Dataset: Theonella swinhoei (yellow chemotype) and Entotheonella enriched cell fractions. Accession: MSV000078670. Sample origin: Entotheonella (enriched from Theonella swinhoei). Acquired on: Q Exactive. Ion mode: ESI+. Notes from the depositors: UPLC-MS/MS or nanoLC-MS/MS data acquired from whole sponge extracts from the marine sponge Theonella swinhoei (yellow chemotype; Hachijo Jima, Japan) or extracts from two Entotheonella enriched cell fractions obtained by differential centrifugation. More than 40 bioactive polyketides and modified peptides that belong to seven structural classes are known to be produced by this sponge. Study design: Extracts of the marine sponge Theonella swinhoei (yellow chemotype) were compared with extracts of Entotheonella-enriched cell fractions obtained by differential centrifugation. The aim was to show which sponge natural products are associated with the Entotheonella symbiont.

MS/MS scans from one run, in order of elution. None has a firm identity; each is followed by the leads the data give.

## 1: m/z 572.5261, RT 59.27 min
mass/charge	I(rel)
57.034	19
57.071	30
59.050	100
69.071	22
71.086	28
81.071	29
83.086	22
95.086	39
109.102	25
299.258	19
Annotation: By mass alone: 109.102 C8H13+, 95.086 C7H11+, 83.086 C6H11+, 81.071 C6H9+, 71.086 C5H11+, 69.071 C5H9+, 59.050 C3H7O+.

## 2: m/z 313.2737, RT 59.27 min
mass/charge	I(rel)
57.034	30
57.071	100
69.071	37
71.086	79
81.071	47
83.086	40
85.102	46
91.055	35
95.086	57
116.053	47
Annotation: By mass alone: 95.086 C7H11+, 91.055 C7H7+, 85.102 C6H13+, 83.086 C6H11+, 81.071 C6H9+, 71.086 C5H11+, 69.071 C5H9+.

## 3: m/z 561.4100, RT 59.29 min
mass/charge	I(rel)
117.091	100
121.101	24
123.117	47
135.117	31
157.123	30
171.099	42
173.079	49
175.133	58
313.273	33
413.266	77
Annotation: By mass alone: 135.117 C10H15+, 123.117 C9H15+, 121.101 C9H13+, 117.091 C6H13O2+.

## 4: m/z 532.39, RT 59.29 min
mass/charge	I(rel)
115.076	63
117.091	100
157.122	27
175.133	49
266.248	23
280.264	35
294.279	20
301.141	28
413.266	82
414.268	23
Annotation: By mass alone: 117.091 C6H13O2+, 115.076 C6H11O2+.

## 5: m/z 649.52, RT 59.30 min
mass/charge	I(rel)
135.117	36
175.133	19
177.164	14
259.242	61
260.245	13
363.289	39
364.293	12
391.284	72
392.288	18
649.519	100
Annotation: By mass alone: 135.117 C10H15+.

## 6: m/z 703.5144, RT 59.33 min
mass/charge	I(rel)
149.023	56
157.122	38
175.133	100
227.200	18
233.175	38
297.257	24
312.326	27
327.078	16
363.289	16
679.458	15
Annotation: No annotation.

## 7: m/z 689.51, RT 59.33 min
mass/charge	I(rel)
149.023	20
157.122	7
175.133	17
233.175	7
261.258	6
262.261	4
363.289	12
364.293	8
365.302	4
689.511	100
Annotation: No confident match or formula.

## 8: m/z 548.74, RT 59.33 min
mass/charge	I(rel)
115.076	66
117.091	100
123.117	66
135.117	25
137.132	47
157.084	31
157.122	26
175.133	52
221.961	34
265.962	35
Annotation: By mass alone: 137.132 C10H17+, 135.117 C10H15+, 123.117 C9H15+, 117.091 C6H13O2+, 115.076 C6H11O2+.

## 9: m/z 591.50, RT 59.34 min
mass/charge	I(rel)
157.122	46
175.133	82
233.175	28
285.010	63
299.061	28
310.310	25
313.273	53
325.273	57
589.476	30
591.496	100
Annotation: No annotation.

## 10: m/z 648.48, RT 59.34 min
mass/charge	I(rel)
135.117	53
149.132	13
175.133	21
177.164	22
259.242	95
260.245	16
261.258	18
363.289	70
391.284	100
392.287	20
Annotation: By mass alone: 135.117 C10H15+.

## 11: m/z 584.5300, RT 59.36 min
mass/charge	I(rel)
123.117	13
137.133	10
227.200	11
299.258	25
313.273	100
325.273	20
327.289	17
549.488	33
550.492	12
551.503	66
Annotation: By mass alone: 137.133 C10H17+, 123.117 C9H15+.

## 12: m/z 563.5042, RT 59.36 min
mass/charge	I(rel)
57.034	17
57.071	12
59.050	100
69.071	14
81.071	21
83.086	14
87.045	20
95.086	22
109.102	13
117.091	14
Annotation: By mass alone: 117.091 C6H13O2+, 109.102 C8H13+, 95.086 C7H11+, 87.045 C4H7O2+, 83.086 C6H11+, 81.071 C6H9+, 69.071 C5H9+, 59.050 C3H7O+, 57.071 C4H9+.

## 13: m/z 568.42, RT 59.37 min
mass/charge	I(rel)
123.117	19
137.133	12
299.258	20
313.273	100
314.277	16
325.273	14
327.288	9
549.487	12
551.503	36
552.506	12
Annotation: By mass alone: 137.133 C10H17+, 123.117 C9H15+.

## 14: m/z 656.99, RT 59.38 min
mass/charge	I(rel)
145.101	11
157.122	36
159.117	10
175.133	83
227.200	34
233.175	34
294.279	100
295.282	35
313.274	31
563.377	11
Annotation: By mass alone: 145.101 C11H13+.

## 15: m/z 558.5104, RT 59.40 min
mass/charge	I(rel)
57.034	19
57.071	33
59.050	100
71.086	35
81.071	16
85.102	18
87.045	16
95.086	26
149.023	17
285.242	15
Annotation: By mass alone: 95.086 C7H11+, 87.045 C4H7O2+, 85.102 C6H13+, 81.071 C6H9+, 71.086 C5H11+, 59.050 C3H7O+.

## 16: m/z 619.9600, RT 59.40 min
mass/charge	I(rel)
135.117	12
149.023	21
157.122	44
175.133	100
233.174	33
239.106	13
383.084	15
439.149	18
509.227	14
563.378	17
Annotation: By mass alone: 135.117 C10H15+.

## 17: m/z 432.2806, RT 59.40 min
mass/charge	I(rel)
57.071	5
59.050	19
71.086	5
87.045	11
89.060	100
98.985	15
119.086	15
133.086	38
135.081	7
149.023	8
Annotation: By mass alone: 135.081 C9H11O+, 119.086 C9H11+, 89.060 C4H9O2+, 87.045 C4H7O2+, 71.086 C5H11+, 59.050 C3H7O+.

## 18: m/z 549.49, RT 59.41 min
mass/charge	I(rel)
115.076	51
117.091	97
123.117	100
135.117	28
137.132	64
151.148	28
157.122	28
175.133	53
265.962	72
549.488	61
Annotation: By mass alone: 151.148 C11H19+, 137.132 C10H17+, 135.117 C10H15+, 123.117 C9H15+, 117.091 C6H13O2+, 115.076 C6H11O2+.

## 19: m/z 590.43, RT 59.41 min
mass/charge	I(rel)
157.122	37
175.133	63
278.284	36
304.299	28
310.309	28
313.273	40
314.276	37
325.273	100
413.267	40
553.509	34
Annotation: Unknown.

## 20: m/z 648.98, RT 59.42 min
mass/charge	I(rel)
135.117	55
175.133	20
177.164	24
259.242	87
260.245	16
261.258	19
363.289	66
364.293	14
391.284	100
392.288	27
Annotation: By mass alone: 135.117 C10H15+.

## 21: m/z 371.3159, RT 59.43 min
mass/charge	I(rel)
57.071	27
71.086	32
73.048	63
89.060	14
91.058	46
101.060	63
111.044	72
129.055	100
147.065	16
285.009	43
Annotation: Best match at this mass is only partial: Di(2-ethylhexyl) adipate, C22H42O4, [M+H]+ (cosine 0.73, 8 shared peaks). By mass alone: 111.044 C6H7O2+, 101.060 C5H9O2+, 89.060 C4H9O2+, 71.086 C5H11+, 57.071 C4H9+.

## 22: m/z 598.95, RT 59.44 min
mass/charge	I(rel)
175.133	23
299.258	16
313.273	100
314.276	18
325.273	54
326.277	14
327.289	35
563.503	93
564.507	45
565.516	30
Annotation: No confident match or formula.

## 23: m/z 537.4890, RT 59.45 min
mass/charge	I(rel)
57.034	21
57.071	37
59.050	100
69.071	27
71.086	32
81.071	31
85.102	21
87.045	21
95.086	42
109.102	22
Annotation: By mass alone: 109.102 C8H13+, 95.086 C7H11+, 87.045 C4H7O2+, 85.102 C6H13+, 81.071 C6H9+, 71.086 C5H11+, 69.071 C5H9+, 59.050 C3H7O+, 57.034 C3H5O+.

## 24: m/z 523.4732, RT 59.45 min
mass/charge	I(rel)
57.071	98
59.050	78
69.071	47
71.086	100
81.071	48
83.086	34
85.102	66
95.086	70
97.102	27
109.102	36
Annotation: By mass alone: 109.102 C8H13+, 97.102 C7H13+, 95.086 C7H11+, 85.102 C6H13+, 83.086 C6H11+, 81.071 C6H9+, 71.086 C5H11+, 69.071 C5H9+, 59.050 C3H7O+.

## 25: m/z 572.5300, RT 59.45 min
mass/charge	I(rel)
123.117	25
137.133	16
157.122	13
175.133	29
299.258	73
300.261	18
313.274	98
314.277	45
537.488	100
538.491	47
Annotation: By mass alone: 137.133 C10H17+, 123.117 C9H15+.

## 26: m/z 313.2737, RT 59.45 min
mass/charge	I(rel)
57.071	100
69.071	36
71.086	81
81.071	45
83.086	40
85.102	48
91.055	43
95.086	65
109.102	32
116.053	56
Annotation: By mass alone: 109.102 C8H13+, 95.086 C7H11+, 91.055 C7H7+, 85.102 C6H13+, 83.086 C6H11+, 81.071 C6H9+, 71.086 C5H11+, 69.071 C5H9+, 57.071 C4H9+.

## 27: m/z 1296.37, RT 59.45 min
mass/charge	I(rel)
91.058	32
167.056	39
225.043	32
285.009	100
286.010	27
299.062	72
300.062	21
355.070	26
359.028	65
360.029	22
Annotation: Reads as siloxane background ion.

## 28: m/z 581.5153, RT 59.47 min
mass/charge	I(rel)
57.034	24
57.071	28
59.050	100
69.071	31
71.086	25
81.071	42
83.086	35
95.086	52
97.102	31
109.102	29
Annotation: By mass alone: 109.102 C8H13+, 97.102 C7H13+, 95.086 C7H11+, 83.086 C6H11+, 81.071 C6H9+, 71.086 C5H11+, 69.071 C5H9+, 59.050 C3H7O+.

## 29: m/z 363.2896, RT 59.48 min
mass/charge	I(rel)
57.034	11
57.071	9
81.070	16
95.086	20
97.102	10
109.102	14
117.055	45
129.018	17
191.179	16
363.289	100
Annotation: By mass alone: 117.055 C5H9O3+, 109.102 C8H13+, 97.102 C7H13+, 95.086 C7H11+, 81.070 C6H9+, 57.071 C4H9+, 57.034 C3H5O+.

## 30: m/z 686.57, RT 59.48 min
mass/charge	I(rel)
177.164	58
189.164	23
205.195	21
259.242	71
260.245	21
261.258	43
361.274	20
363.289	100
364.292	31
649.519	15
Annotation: No annotation.
